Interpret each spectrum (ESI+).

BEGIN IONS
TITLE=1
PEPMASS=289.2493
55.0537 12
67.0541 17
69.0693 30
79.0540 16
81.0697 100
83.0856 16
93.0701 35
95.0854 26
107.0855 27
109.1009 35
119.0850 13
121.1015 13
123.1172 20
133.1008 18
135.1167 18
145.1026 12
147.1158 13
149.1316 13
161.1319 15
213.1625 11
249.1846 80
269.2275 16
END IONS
Ion formula probably C20H33O+. tR 9.0 min.
Assigned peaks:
55.0537 C4H7+
67.0541 C5H7+
69.0693 C5H9+
79.0540 C6H7+
81.0697 C6H9+
83.0856 C6H11+
93.0701 C7H9+
95.0854 C7H11+
107.0855 C8H11+
109.1009 C8H13+
119.0850 C9H11+
121.1015 C9H13+
123.1172 C9H15+
133.1008 C10H13+
135.1167 C10H15+
147.1158 C11H15+
149.1316 C11H17+
161.1319 C12H17+

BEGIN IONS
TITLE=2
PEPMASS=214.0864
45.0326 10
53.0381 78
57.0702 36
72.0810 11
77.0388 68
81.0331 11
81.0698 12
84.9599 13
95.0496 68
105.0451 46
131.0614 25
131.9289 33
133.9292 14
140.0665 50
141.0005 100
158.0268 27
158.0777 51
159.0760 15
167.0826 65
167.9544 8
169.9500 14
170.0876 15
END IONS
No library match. No formula scored well. Fragments with one fitting formula: 95.0496 C6H7O+, 81.0698 C6H9+, 77.0388 C6H5+, 72.0810 C4H10N+, 57.0702 C4H9+, 53.0381 C4H5+, 45.0326 C2H5O+. tR 7.9 min.

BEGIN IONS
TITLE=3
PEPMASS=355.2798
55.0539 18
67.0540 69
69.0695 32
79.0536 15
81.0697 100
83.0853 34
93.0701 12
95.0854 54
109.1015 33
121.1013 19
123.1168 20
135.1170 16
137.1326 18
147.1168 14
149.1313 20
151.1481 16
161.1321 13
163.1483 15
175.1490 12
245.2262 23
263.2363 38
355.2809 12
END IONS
C21H39O4+; most likely C21H38O4 as [M+H]+. No structure assigned. tR 10.0 min.
Assigned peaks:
55.0539 C4H7+
67.0540 C5H7+
69.0695 C5H9+
79.0536 C6H7+
81.0697 C6H9+
83.0853 C6H11+
93.0701 C7H9+
95.0854 C7H11+
109.1015 C8H13+
121.1013 C9H13+
123.1168 C9H15+
135.1170 C10H15+
137.1326 C10H17+
147.1168 C11H15+
151.1481 C11H19+
161.1321 C12H17+
163.1483 C12H19+
175.1490 C13H19+
245.2262 C18H29+
263.2363 C18H31O+
355.2809 C21H39O4+ (precursor)

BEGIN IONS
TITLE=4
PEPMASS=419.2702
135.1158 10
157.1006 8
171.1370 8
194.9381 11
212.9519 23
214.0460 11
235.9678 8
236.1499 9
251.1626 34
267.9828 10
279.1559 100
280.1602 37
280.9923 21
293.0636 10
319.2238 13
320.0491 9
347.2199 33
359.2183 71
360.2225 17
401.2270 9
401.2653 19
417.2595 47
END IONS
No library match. No formula scored well. Fragments with one fitting formula: 157.1006 C12H13+, 135.1158 C10H15+. tR 8.1 min.

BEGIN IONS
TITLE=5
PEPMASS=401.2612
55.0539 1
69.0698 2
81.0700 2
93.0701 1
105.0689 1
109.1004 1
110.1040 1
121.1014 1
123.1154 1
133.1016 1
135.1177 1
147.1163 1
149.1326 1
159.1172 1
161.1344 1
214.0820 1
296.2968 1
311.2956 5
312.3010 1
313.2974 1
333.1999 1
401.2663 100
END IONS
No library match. No formula scored well. Losses from the precursor: C5H8 to 333.1999. Fragments with one fitting formula: 159.1172 C12H15+, 149.1326 C11H17+, 147.1163 C11H15+, 133.1016 C10H13+, 121.1014 C9H13+, 109.1004 C8H13+, 105.0689 C8H9+, 93.0701 C7H9+, 81.0700 C6H9+, 69.0698 C5H9+, 55.0539 C4H7+. tR 9.2 min.

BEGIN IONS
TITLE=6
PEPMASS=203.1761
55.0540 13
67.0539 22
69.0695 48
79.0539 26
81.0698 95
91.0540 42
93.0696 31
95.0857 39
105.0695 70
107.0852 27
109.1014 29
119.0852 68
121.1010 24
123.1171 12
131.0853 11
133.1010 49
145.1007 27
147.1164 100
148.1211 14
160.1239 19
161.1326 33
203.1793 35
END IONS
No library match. No formula scored well. Fragments with one fitting formula: 123.1171 C9H15+, 109.1014 C8H13+, 95.0857 C7H11+, 81.0698 C6H9+, 69.0695 C5H9+, 67.0539 C5H7+, 55.0540 C4H7+. tR 9.1 min.

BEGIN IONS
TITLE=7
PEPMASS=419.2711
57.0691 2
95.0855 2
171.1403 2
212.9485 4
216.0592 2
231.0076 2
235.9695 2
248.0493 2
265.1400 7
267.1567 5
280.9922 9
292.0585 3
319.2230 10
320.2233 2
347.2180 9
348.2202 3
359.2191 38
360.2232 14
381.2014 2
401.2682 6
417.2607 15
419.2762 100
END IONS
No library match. Tentative formulas, best first: C20H39N2O7+ (score 0.12, explains 57%). Fragments with one fitting formula: 95.0855 C7H11+, 57.0691 C4H9+. tR 8.1 min.

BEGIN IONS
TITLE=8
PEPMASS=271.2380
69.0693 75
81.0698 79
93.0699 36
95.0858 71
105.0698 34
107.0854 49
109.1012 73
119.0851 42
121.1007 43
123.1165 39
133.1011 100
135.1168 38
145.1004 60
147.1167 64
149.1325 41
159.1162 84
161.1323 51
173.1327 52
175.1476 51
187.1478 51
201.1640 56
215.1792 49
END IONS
Ion formula probably C20H31+. tR 8.7 min.
Assigned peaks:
69.0693 C5H9+
81.0698 C6H9+
93.0699 C7H9+
95.0858 C7H11+
105.0698 C8H9+
107.0854 C8H11+
109.1012 C8H13+
119.0851 C9H11+
121.1007 C9H13+
123.1165 C9H15+
133.1011 C10H13+
135.1168 C10H15+
145.1004 C11H13+
147.1167 C11H15+
149.1325 C11H17+
159.1162 C12H15+
161.1323 C12H17+
173.1327 C13H17+
175.1476 C13H19+
187.1478 C14H19+
201.1640 C15H21+
215.1792 C16H23+

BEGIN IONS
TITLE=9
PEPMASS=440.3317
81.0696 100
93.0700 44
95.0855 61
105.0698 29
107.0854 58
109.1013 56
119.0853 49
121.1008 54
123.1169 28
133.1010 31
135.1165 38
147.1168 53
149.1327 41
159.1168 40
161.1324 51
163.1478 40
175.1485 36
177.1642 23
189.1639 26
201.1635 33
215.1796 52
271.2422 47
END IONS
C25H46NO5+; most likely C25H42O5 as [M+NH4]+. No structure assigned. Another ion of the same compound would help confirm this. tR 9.5 min.
Assigned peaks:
81.0696 C6H9+
93.0700 C7H9+
95.0855 C7H11+
105.0698 C8H9+
107.0854 C8H11+
109.1013 C8H13+
119.0853 C9H11+
121.1008 C9H13+
123.1169 C9H15+
133.1010 C10H13+
135.1165 C10H15+
147.1168 C11H15+
149.1327 C11H17+
159.1168 C12H15+
161.1324 C12H17+
163.1478 C12H19+
175.1485 C13H19+
177.1642 C13H21+
189.1639 C14H21+
201.1635 C15H21+
215.1796 C16H23+

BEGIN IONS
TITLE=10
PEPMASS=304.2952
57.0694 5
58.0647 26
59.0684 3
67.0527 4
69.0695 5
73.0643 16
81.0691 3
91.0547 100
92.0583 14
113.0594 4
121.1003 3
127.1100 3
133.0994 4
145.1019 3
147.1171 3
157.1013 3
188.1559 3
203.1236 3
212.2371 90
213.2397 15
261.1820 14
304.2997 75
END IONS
[M]+ of C21H38N; probably Benzododecinium, CCCCCCCCCCCC[N+](C)(C)Cc1ccccc1 or a near isomer. Class: Benzene and substituted derivatives. tR 8.3 min.
Structure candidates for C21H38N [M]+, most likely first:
Benzododecinium, CCCCCCCCCCCC[N+](C)(C)Cc1ccccc1, p=89%
other, p=11%
Assigned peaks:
57.0694 C4H9+
58.0647 C3H8N+
69.0695 C5H9+
91.0547 C7H7+
212.2371 C14H30N+
304.2997 C21H38N+ (precursor)

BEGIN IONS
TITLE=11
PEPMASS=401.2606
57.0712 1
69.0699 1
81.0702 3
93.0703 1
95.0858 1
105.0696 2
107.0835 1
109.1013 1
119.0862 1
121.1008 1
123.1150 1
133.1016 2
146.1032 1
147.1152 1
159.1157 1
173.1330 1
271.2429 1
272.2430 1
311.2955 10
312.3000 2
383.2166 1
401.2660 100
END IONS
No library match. No formula scored well. Fragments with one fitting formula: 173.1330 C13H17+, 133.1016 C10H13+, 121.1008 C9H13+, 119.0862 C9H11+, 109.1013 C8H13+, 105.0696 C8H9+, 95.0858 C7H11+, 93.0703 C7H9+, 81.0702 C6H9+, 69.0699 C5H9+. tR 9.1 min.

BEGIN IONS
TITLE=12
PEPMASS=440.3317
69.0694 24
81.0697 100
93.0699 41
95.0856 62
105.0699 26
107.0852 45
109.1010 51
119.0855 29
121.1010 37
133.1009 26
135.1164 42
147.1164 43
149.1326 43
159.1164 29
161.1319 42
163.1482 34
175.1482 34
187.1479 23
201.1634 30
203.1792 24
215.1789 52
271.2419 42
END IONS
Ion formula probably C25H46NO5+. Another ion of the same compound would help confirm this. tR 9.5 min.
Assigned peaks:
69.0694 C5H9+
81.0697 C6H9+
93.0699 C7H9+
95.0856 C7H11+
105.0699 C8H9+
107.0852 C8H11+
109.1010 C8H13+
119.0855 C9H11+
121.1010 C9H13+
133.1009 C10H13+
135.1164 C10H15+
147.1164 C11H15+
149.1326 C11H17+
159.1164 C12H15+
161.1319 C12H17+
163.1482 C12H19+
175.1482 C13H19+
187.1479 C14H19+
201.1634 C15H21+
203.1792 C15H23+
215.1789 C16H23+

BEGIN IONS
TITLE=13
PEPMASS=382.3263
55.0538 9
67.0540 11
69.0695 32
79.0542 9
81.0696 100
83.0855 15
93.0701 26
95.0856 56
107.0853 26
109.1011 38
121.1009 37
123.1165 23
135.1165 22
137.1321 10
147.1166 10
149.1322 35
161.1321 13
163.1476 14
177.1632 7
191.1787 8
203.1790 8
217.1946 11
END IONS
C23H44NO3+; most likely C23H40O3 as [M+NH4]+. No structure assigned. Class: Prenol lipids. tR 10.2 min.
Assigned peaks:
55.0538 C4H7+
67.0540 C5H7+
69.0695 C5H9+
79.0542 C6H7+
81.0696 C6H9+
83.0855 C6H11+
93.0701 C7H9+
95.0856 C7H11+
107.0853 C8H11+
109.1011 C8H13+
121.1009 C9H13+
123.1165 C9H15+
135.1165 C10H15+
137.1321 C10H17+
147.1166 C11H15+
149.1322 C11H17+
161.1321 C12H17+
163.1476 C12H19+
177.1632 C13H21+
191.1787 C14H23+
203.1790 C15H23+

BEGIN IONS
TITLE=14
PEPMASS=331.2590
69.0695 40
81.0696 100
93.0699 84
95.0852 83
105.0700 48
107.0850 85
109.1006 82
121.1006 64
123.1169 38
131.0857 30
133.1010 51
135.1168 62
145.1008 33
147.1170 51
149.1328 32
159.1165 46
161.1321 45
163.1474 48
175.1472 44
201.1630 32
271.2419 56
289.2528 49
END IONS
C22H35O2+; most likely C22H34O2 as [M+H]+. No structure assigned. tR 9.6 min.
Assigned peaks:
69.0695 C5H9+
81.0696 C6H9+
93.0699 C7H9+
95.0852 C7H11+
105.0700 C8H9+
107.0850 C8H11+
109.1006 C8H13+
121.1006 C9H13+
123.1169 C9H15+
131.0857 C10H11+
133.1010 C10H13+
135.1168 C10H15+
145.1008 C11H13+
147.1170 C11H15+
149.1328 C11H17+
159.1165 C12H15+
161.1321 C12H17+
163.1474 C12H19+
175.1472 C13H19+
201.1630 C15H21+
271.2419 C20H31+
289.2528 C20H33O+

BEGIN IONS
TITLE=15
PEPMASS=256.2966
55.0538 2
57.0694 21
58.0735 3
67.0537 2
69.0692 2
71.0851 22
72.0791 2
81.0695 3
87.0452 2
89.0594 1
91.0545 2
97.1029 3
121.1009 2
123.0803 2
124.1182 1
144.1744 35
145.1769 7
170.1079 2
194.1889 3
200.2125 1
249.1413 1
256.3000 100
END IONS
Ion formula probably C17H38N+. tR 7.6 min.
Assigned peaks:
55.0538 C4H7+
57.0694 C4H9+
69.0692 C5H9+
71.0851 C5H11+
144.1744 C9H22N+
256.3000 C17H38N+ (precursor)

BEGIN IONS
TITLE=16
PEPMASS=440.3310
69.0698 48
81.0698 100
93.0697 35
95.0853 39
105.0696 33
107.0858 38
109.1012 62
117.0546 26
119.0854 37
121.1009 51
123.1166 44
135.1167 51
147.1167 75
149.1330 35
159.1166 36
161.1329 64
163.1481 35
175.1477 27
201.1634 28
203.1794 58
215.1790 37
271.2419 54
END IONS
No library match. Tentative formulas, best first: C29H46NS+ (score 0.42, explains 100%); C25H46NO5+ (score 0.21, explains 95%). Fragments with one fitting formula: 163.1481 C12H19+, 161.1329 C12H17+, 159.1166 C12H15+, 149.1330 C11H17+, 147.1167 C11H15+, 135.1167 C10H15+, 123.1166 C9H15+, 121.1009 C9H13+, 119.0854 C9H11+, 117.0546 C5H9O3+, 109.1012 C8H13+, 107.0858 C8H11+, 105.0696 C8H9+, 95.0853 C7H11+, 93.0697 C7H9+, 81.0698 C6H9+, 69.0698 C5H9+. tR 9.4 min.

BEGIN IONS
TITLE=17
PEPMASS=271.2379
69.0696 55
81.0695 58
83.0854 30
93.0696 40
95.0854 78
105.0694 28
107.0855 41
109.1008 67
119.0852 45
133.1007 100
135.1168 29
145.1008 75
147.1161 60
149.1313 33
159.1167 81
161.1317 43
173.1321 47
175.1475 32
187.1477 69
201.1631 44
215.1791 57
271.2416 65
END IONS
Ion formula probably C20H31+. tR 8.6 min.
Assigned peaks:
69.0696 C5H9+
81.0695 C6H9+
83.0854 C6H11+
93.0696 C7H9+
95.0854 C7H11+
105.0694 C8H9+
107.0855 C8H11+
109.1008 C8H13+
119.0852 C9H11+
133.1007 C10H13+
135.1168 C10H15+
145.1008 C11H13+
147.1161 C11H15+
159.1167 C12H15+
161.1317 C12H17+
173.1321 C13H17+
175.1475 C13H19+
187.1477 C14H19+
201.1631 C15H21+
215.1791 C16H23+
271.2416 C20H31+ (precursor)

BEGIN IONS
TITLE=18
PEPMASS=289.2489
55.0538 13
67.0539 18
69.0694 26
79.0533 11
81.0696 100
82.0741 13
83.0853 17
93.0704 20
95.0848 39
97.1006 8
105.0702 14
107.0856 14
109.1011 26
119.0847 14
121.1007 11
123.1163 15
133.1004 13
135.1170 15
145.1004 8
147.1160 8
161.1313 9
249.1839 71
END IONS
Ion formula probably C20H33O+. tR 8.9 min.
Assigned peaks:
55.0538 C4H7+
67.0539 C5H7+
69.0694 C5H9+
79.0533 C6H7+
81.0696 C6H9+
83.0853 C6H11+
93.0704 C7H9+
95.0848 C7H11+
97.1006 C7H13+
105.0702 C8H9+
107.0856 C8H11+
109.1011 C8H13+
119.0847 C9H11+
121.1007 C9H13+
123.1163 C9H15+
133.1004 C10H13+
135.1170 C10H15+
145.1004 C11H13+
147.1160 C11H15+

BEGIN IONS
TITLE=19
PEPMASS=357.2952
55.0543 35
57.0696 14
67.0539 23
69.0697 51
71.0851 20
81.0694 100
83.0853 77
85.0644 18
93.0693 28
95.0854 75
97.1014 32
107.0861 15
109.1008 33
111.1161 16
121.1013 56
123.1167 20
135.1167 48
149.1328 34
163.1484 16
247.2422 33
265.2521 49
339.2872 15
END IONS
Tentatively the lipid MG 18:1 (C21H40O4, [M+H]+). tR 10.2 min.
Assigned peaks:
55.0543 C4H7+
57.0696 C4H9+
67.0539 C5H7+
69.0697 C5H9+
71.0851 C5H11+
81.0694 C6H9+
83.0853 C6H11+
85.0644 C5H9O+
93.0693 C7H9+
95.0854 C7H11+
97.1014 C7H13+
107.0861 C8H11+
109.1008 C8H13+
111.1161 C8H15+
121.1013 C9H13+
123.1167 C9H15+
135.1167 C10H15+
149.1328 C11H17+
163.1484 C12H19+
247.2422 C18H31+
265.2521 C18H33O+
339.2872 C21H39O3+

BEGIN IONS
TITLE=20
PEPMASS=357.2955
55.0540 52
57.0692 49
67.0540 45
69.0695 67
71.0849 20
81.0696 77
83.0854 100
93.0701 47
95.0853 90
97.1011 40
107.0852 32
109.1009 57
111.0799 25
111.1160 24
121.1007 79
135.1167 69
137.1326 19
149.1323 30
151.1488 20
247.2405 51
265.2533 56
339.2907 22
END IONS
Tentatively the lipid MG 18:1 (C21H40O4, [M+H]+). tR 10.2 min.
Assigned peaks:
55.0540 C4H7+
57.0692 C4H9+
67.0540 C5H7+
69.0695 C5H9+
71.0849 C5H11+
81.0696 C6H9+
83.0854 C6H11+
93.0701 C7H9+
95.0853 C7H11+
97.1011 C7H13+
107.0852 C8H11+
109.1009 C8H13+
111.0799 C7H11O+
111.1160 C8H15+
121.1007 C9H13+
135.1167 C10H15+
137.1326 C10H17+
149.1323 C11H17+
151.1488 C11H19+
247.2405 C18H31+
265.2533 C18H33O+
339.2907 C21H39O3+

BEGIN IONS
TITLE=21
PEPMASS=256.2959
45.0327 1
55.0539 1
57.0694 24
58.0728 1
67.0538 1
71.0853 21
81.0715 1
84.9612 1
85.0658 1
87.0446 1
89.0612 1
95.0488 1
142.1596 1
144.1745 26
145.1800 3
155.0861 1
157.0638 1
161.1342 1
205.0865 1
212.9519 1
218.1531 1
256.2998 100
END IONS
Ion formula probably C17H38N+. tR 7.6 min.
Assigned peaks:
57.0694 C4H9+
71.0853 C5H11+
142.1596 C9H20N+
144.1745 C9H22N+
256.2998 C17H38N+ (precursor)

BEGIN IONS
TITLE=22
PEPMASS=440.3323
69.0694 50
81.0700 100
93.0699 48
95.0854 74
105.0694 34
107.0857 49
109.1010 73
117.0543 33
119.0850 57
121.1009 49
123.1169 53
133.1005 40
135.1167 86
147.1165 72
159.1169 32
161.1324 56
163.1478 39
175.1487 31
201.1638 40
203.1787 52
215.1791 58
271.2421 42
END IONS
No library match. Tentative formulas, best first: C25H46NO5+ (score 0.70, explains 96%). If C25H46NO5+: peaks explained: 215.1791 C16H23+, 203.1787 C15H23+, 201.1638 C15H21+, 175.1487 C13H19+, 163.1478 C12H19+, 161.1324 C12H17+, 159.1169 C12H15+, 147.1165 C11H15+, 135.1167 C10H15+, 133.1005 C10H13+, 123.1169 C9H15+, 121.1009 C9H13+, 119.0850 C9H11+, 117.0543 C5H9O3+, 109.1010 C8H13+, 107.0857 C8H11+, 105.0694 C8H9+, 95.0854 C7H11+, 93.0699 C7H9+, 81.0700 C6H9+, 69.0694 C5H9+. tR 9.3 min.

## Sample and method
Species: Taonia atomaria
Mass spectrometer: LCMS q-Tof
Preparation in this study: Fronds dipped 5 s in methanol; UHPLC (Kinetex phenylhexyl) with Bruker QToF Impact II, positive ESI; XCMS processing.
Run details: extract: methanol, 5 s dip; material: algal surface extract
Project: Taonia atomaria surface metabolome 2017 monitoring
